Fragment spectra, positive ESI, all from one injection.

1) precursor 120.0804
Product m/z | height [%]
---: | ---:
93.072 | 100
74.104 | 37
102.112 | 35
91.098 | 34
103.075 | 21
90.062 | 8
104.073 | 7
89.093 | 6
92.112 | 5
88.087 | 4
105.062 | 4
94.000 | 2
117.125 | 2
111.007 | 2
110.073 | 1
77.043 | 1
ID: Ion formula probably C8H10N+. A better scan would help confirm this. Much of the strong signal is not assigned to this ion. tR 504 s.

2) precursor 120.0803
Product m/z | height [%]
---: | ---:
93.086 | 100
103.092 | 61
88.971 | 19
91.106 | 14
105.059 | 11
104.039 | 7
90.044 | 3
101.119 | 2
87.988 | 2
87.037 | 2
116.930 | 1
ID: Ion formula probably C8H10N+. A better scan would help confirm this. Much of the strong signal is not assigned to this ion. tR 463 s.

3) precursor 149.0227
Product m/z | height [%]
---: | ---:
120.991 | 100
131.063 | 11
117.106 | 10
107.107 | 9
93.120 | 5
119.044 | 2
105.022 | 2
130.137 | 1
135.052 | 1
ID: Ion formula probably C8H5O3+. A better scan would help confirm this. tR 444 s.

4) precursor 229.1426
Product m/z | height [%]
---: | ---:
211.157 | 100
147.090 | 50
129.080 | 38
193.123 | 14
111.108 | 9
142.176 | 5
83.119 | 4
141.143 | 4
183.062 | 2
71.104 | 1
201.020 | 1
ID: Ion formula probably C12H21O4+. A better scan would help confirm this. Much of the strong signal is not assigned to this ion. tR 381 s.

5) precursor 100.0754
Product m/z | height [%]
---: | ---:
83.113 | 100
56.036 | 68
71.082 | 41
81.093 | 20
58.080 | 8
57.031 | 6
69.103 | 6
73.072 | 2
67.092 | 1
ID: Ion formula probably C5H10NO+. Much of the strong signal is not assigned to this ion. tR 507 s.

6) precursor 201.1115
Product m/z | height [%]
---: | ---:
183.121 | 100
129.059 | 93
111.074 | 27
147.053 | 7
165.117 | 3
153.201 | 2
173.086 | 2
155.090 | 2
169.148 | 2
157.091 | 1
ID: Ion formula probably C10H17O4+. A better scan would help confirm this. Much of the strong signal is not assigned to this ion. tR 326 s.

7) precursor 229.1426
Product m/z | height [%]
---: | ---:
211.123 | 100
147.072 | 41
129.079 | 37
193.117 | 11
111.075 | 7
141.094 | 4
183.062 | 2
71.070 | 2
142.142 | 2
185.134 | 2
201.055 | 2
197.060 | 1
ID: Composition C12H21O4+; not identified further. A better scan would help confirm this. Much of the strong signal is not assigned to this ion. tR 439 s.

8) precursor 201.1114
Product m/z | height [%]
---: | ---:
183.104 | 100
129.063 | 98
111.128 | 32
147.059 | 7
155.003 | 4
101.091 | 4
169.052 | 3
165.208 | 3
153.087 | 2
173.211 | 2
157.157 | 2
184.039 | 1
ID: Ion formula probably C10H17O4+. A better scan would help confirm this. Much of the strong signal is not assigned to this ion. tR 381 s.

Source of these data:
Source: Homo sapiens
MS platform: LTQ Orbitrap Velos (Thermo Scientific)
This injection: material: maternal plasma
Project: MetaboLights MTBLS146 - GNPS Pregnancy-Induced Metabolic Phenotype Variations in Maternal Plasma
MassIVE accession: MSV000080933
